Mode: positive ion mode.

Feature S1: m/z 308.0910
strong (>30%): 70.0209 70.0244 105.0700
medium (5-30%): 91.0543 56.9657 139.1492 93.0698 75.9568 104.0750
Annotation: By mass alone: 105.0700 C8H9+, 91.0543 C7H7+. Often a marker: 91.0543 (benzyl or tropylium); isomers are possible. Retention 4.6 min.

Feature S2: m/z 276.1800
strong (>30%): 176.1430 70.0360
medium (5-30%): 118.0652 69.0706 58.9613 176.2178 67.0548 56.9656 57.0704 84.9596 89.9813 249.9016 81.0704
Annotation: Tentative composition C13H26NO5+. A better scan would help confirm this. Estimated probability 0.83. Retention 4.7 min.
Peak formulas, by exact mass: 57.0704 C4H9+ | 67.0548 C5H7+ | 69.0706 C5H9+ | 81.0704 C6H9+ loss of C7H17NO5 | 89.9813 CNO4+ loss of C12H26O | 118.0652 C8H8N+ loss of C5H18O5 | 176.1430 C12H18N+ loss of CH8O5

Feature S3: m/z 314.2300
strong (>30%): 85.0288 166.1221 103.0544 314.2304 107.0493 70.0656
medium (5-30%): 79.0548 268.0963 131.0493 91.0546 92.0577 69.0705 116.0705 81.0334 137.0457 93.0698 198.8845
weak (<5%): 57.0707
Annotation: Tentative composition C17H32NO4+. A better scan would help confirm this. Estimated probability 0.66. Retention 4.7 min.
Peak formulas, by exact mass: 57.0707 C4H9+ | 69.0705 C5H9+ | 70.0656 C4H8N+ | 79.0548 C6H7+ | 81.0334 C5H5O+ | 85.0288 C4H5O2+ | 91.0546 C7H7+ | 93.0698 C7H9+ | 103.0544 C8H7+ | 107.0493 C7H7O+ | 116.0705 C5H10NO2+ loss of C12H22O2 | 131.0493 C9H7O+ loss of C8H25NO3 | 166.1221 C10H16NO+ loss of C7H16O3 | 314.2304 C17H32NO4+ (precursor)

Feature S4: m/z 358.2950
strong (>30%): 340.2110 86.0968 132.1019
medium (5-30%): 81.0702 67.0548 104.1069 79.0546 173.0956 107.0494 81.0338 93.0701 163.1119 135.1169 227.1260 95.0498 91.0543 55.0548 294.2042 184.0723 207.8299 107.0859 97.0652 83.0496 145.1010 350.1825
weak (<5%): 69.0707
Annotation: Tentative composition C20H40NO4+. A better scan would help confirm this. Estimated probability 0.85. Retention 4.7 min.
Peak formulas, by exact mass: 55.0548 C4H7+ | 67.0548 C5H7+ | 69.0707 C5H9+ | 79.0546 C6H7+ | 81.0338 C5H5O+ | 81.0702 C6H9+ | 83.0496 C5H7O+ | 86.0968 C5H12N+ | 91.0543 C7H7+ | 93.0701 C7H9+ | 95.0498 C6H7O+ | 97.0652 C6H9O+ | 104.1069 C5H14NO+ | 107.0494 C7H7O+ | 107.0859 C8H11+ | 132.1019 C6H14NO2+ | 135.1169 C10H15+ | 145.1010 C11H13+ | 163.1119 C11H15O+ loss of C9H25NO3 | 173.0956 C12H13O+ loss of C8H27NO3

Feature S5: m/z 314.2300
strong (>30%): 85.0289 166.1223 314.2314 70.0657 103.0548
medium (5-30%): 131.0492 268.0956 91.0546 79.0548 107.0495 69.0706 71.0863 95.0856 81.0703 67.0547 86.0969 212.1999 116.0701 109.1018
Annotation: Tentative composition C17H32NO4+. A better scan would help confirm this. Estimated probability 0.66. Retention 4.7 min.
Peak formulas, by exact mass: 67.0547 C5H7+ | 69.0706 C5H9+ | 70.0657 C4H8N+ | 71.0863 C5H11+ | 79.0548 C6H7+ | 81.0703 C6H9+ | 85.0289 C4H5O2+ | 86.0969 C5H12N+ | 91.0546 C7H7+ | 95.0856 C7H11+ | 103.0548 C8H7+ | 107.0495 C7H7O+ | 109.1018 C8H13+ | 116.0701 C5H10NO2+ loss of C12H22O2 | 131.0492 C9H7O+ loss of C8H25NO3 | 166.1223 C10H16NO+ loss of C7H16O3 | 212.1999 C13H26NO+ loss of C4H6O3 | 314.2314 C17H32NO4+ (precursor)

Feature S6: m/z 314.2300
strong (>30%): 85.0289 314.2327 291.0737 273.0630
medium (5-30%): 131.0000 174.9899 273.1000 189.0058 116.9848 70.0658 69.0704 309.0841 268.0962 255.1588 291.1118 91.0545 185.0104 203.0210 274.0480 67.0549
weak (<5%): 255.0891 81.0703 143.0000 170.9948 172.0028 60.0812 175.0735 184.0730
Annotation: Tentative composition C17H32NO4+. Retention 4.7 min.

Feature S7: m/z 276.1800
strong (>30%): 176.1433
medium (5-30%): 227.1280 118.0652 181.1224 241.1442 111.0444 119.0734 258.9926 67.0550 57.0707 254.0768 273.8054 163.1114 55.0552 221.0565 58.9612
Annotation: Tentative composition C13H26NO5+. A better scan would help confirm this. Estimated probability 0.86. Retention 4.8 min.
Peak formulas, by exact mass: 55.0552 C4H7+ | 57.0707 C4H9+ | 67.0550 C5H7+ | 111.0444 C6H7O2+ loss of C7H19NO3 | 118.0652 C8H8N+ loss of C5H18O5 | 163.1114 C11H15O+ loss of C2H11NO4 | 176.1433 C12H18N+ loss of CH8O5 | 181.1224 C11H17O2+ loss of C2H9NO3 | 227.1280 C12H19O4+ loss of CH7NO | 241.1442 C13H21O4+ loss of H2O + NH3

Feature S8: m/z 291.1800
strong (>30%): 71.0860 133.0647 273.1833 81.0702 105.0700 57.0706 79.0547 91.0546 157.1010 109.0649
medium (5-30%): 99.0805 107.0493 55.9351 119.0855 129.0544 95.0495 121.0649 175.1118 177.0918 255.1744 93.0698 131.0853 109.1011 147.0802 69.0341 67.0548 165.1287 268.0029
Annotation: Likely formula C14H26O6 ([M+H]+, ion C14H27O6+). A better scan would help confirm this. Estimated probability 0.91. Retention 4.8 min.
Possible structures for C14H26O6 [M+H]+ (probability): 6-[2-(2-butoxyethoxy)ethoxy]-6-oxohexanoic acid, CCCCOCCOCCOC(=O)CCCCC(=O)O: 0.42 | not listed: 0.58
Peak formulas, by exact mass: 57.0706 C4H9+ | 67.0548 C5H7+ | 69.0341 C4H5O+ | 71.0860 C5H11+ | 79.0547 C6H7+ | 81.0702 C6H9+ | 91.0546 C7H7+ | 93.0698 C7H9+ loss of C7H18O6 | 95.0495 C6H7O+ loss of C8H20O5 | 99.0805 C6H11O+ loss of C8H16O5 | 105.0700 C8H9+ loss of C6H18O6 | 107.0493 C7H7O+ loss of C7H20O5 | 109.0649 C7H9O+ loss of C7H18O5 | 109.1011 C8H13+ loss of C6H14O6 | 119.0855 C9H11+ loss of C5H16O6 | 121.0649 C8H9O+ loss of C6H18O5 | 129.0544 C6H9O3+ loss of C8H18O3 | 131.0853 C10H11+ loss of C4H16O6 | 133.0647 C9H9O+ loss of C5H18O5 | 147.0802 C10H11O+ loss of C4H16O5 | 157.1010 C12H13+ loss of C2H14O6 | 165.1287 C11H17O+ loss of C3H10O5 | 175.1118 C12H15O+ loss of C2H12O5 | 177.0918 C11H13O2+ loss of C3H14O4

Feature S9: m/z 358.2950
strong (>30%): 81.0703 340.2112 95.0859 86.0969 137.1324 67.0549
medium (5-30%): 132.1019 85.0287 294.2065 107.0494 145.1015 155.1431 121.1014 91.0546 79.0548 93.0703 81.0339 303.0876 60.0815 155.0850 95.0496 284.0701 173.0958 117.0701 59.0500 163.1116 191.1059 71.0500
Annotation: Ion formula C20H40NO4+; adduct and structure open. A better scan would help confirm this. Estimated probability 0.92. Retention 4.8 min.
Peak formulas, by exact mass: 59.0500 C3H7O+ | 67.0549 C5H7+ | 71.0500 C4H7O+ | 79.0548 C6H7+ | 81.0339 C5H5O+ | 81.0703 C6H9+ | 85.0287 C4H5O2+ | 91.0546 C7H7+ | 93.0703 C7H9+ | 95.0496 C6H7O+ | 95.0859 C7H11+ | 107.0494 C7H7O+ | 117.0701 C9H9+ | 121.1014 C9H13+ | 137.1324 C10H17+ | 145.1015 C11H13+ | 155.0850 C12H11+ | 155.1431 C10H19O+ | 163.1116 C11H15O+ loss of C9H25NO3 | 173.0958 C12H13O+ loss of C8H27NO3 | 191.1059 C12H15O2+ loss of C8H25NO2

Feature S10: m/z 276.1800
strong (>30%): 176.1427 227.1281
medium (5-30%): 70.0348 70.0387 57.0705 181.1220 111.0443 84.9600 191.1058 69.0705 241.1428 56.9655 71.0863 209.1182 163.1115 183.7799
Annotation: Tentative composition C13H26NO5+. Estimated probability 0.75. Retention 4.8 min.
Peak formulas, by exact mass: 57.0705 C4H9+ | 69.0705 C5H9+ | 71.0863 C5H11+ | 111.0443 C6H7O2+ loss of C7H19NO3 | 163.1115 C11H15O+ loss of C2H11NO4 | 176.1427 C12H18N+ loss of CH8O5 | 181.1220 C11H17O2+ loss of C2H9NO3 | 191.1058 C12H15O2+ loss of CH11NO3 | 209.1182 C12H17O3+ loss of CH9NO2 | 227.1281 C12H19O4+ loss of CH7NO | 241.1428 C13H21O4+ loss of H2O + NH3

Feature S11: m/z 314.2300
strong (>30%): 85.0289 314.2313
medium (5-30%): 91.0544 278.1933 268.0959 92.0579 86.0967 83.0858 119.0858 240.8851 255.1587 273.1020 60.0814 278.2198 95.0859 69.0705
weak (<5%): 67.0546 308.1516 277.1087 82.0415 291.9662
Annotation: Tentative composition C17H32NO4+. A better scan would help confirm this. Estimated probability 0.64. Retention 4.8 min.
Peak formulas, by exact mass: 60.0814 C3H10N+ | 67.0546 C5H7+ | 69.0705 C5H9+ | 83.0858 C6H11+ | 85.0289 C4H5O2+ | 86.0967 C5H12N+ | 91.0544 C7H7+ | 95.0859 C7H11+ | 119.0858 C9H11+ loss of C8H21NO4 | 255.1587 C14H23O4+ loss of C3H9N | 314.2313 C17H32NO4+ (precursor)

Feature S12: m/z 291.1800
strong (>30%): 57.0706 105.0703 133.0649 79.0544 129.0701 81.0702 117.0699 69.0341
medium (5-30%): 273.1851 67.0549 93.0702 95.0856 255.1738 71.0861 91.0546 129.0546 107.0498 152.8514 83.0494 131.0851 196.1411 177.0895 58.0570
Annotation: Likely formula C14H26O6 ([M+H]+, ion C14H27O6+). A better scan would help confirm this. Estimated probability 0.93. Retention 4.8 min.
Possible structures for C14H26O6 [M+H]+ (probability): 6-[2-(2-butoxyethoxy)ethoxy]-6-oxohexanoic acid, CCCCOCCOCCOC(=O)CCCCC(=O)O: 0.42 | not listed: 0.58
Peak formulas, by exact mass: 57.0706 C4H9+ | 67.0549 C5H7+ | 69.0341 C4H5O+ | 71.0861 C5H11+ | 79.0544 C6H7+ | 81.0702 C6H9+ | 83.0494 C5H7O+ | 91.0546 C7H7+ | 93.0702 C7H9+ loss of C7H18O6 | 95.0856 C7H11+ loss of C7H16O6 | 105.0703 C8H9+ loss of C6H18O6 | 107.0498 C7H7O+ loss of C7H20O5 | 117.0699 C9H9+ loss of C5H18O6 | 129.0546 C6H9O3+ loss of C8H18O3 | 129.0701 C10H9+ loss of C4H18O6 | 131.0851 C10H11+ loss of C4H16O6 | 133.0649 C9H9O+ loss of C5H18O5

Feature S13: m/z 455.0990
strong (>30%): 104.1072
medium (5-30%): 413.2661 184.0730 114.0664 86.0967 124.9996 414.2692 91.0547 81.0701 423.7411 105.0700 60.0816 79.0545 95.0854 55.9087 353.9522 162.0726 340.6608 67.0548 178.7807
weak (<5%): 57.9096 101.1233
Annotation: By mass alone: 105.0700 C8H9+, 104.1072 C5H14NO+, 91.0547 C7H7+, 86.0967 C5H12N+, 81.0701 C6H9+, 79.0545 C6H7+, 67.0548 C5H7+, 60.0816 C3H10N+. Often a marker: 104.1072 (choline); isomers are possible. Retention 4.8 min.

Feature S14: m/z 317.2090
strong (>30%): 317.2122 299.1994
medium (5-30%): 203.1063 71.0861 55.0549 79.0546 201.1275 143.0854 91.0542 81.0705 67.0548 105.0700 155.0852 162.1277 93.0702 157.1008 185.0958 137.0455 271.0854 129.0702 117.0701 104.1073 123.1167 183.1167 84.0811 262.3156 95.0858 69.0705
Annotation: Formula candidates: C15H29N2O5+ (96% of fragment height). Losses from the precursor: H2O to 299.1994. By mass alone: 129.0702 C10H9+, 117.0701 C9H9+, 105.0700 C8H9+, 104.1073 C5H14NO+, 95.0858 C7H11+, 93.0702 C7H9+, 91.0542 C7H7+, 84.0811 C5H10N+, 81.0705 C6H9+, 79.0546 C6H7+, 71.0861 C5H11+, 69.0705 C5H9+, 67.0548 C5H7+, 55.0549 C4H7+. Often a marker: 104.1073 (choline), 91.0542 (benzyl or tropylium), 84.0811 (lysine or pipecolate immonium); isomers are possible. Retention 4.8 min.

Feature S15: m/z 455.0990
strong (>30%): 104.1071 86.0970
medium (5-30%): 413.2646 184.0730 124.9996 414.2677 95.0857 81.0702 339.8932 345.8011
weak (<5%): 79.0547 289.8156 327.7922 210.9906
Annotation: By mass alone: 104.1071 C5H14NO+, 95.0857 C7H11+, 86.0970 C5H12N+, 81.0702 C6H9+. Often a marker: 104.1071 (choline); isomers are possible. Retention 4.8 min.

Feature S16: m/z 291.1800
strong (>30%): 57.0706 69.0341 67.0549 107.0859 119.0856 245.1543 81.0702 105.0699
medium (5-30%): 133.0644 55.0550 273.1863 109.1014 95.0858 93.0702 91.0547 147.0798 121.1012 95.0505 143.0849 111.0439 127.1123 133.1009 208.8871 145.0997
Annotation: Likely formula C14H26O6 ([M+H]+, ion C14H27O6+). Estimated probability 0.78. Retention 4.8 min.
Peak formulas, by exact mass: 55.0550 C4H7+ | 57.0706 C4H9+ | 67.0549 C5H7+ | 69.0341 C4H5O+ | 81.0702 C6H9+ | 91.0547 C7H7+ | 93.0702 C7H9+ loss of C7H18O6 | 95.0505 C6H7O+ loss of C8H20O5 | 95.0858 C7H11+ loss of C7H16O6 | 105.0699 C8H9+ loss of C6H18O6 | 107.0859 C8H11+ loss of C6H16O6 | 109.1014 C8H13+ loss of C6H14O6 | 111.0439 C6H7O2+ loss of C8H20O4 | 119.0856 C9H11+ loss of C5H16O6 | 121.1012 C9H13+ loss of C5H14O6 | 127.1123 C8H15O+ loss of C6H12O5 | 133.0644 C9H9O+ loss of C5H18O5 | 133.1009 C10H13+ loss of C4H14O6 | 143.0849 C11H11+ loss of C3H16O6 | 147.0798 C10H11O+ loss of C4H16O5

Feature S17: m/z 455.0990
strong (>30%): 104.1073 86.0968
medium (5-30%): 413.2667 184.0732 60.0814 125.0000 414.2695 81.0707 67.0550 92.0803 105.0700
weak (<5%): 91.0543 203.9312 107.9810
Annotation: By mass alone: 105.0700 C8H9+, 104.1073 C5H14NO+, 86.0968 C5H12N+, 81.0707 C6H9+, 67.0550 C5H7+, 60.0814 C3H10N+. Often a marker: 104.1073 (choline); isomers are possible. Retention 4.8 min.

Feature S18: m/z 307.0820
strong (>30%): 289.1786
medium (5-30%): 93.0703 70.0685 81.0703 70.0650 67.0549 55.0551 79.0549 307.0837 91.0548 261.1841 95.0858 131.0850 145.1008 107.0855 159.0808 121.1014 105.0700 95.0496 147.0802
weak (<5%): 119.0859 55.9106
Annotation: By mass alone: 121.1014 C9H13+, 105.0700 C8H9+, 95.0858 C7H11+, 93.0703 C7H9+, 91.0548 C7H7+, 81.0703 C6H9+, 79.0549 C6H7+, 70.0650 C4H8N+, 67.0549 C5H7+, 55.0551 C4H7+. Retention 4.8 min.

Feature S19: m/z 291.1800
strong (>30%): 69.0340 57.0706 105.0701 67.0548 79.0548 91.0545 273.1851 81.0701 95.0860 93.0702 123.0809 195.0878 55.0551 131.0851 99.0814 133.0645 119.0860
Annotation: Likely formula C14H26O6 ([M+H]+, ion C14H27O6+). Estimated probability 0.79. Retention 4.9 min.
Peak formulas, by exact mass: 55.0551 C4H7+ | 57.0706 C4H9+ | 67.0548 C5H7+ | 69.0340 C4H5O+ | 79.0548 C6H7+ | 81.0701 C6H9+ | 91.0545 C7H7+ | 93.0702 C7H9+ loss of C7H18O6 | 95.0860 C7H11+ loss of C7H16O6 | 99.0814 C6H11O+ loss of C8H16O5 | 105.0701 C8H9+ loss of C6H18O6 | 119.0860 C9H11+ loss of C5H16O6 | 123.0809 C8H11O+ loss of C6H16O5 | 131.0851 C10H11+ loss of C4H16O6 | 133.0645 C9H9O+ loss of C5H18O5 | 195.0878 C7H15O6+ loss of C7H12

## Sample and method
Mass spectrometer: Q Exactive
Preparation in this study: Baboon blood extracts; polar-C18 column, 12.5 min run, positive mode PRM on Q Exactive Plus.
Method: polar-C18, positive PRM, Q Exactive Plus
Run type: pooled QC
Data set: Massive UTEP BB Pos PRM 04192019
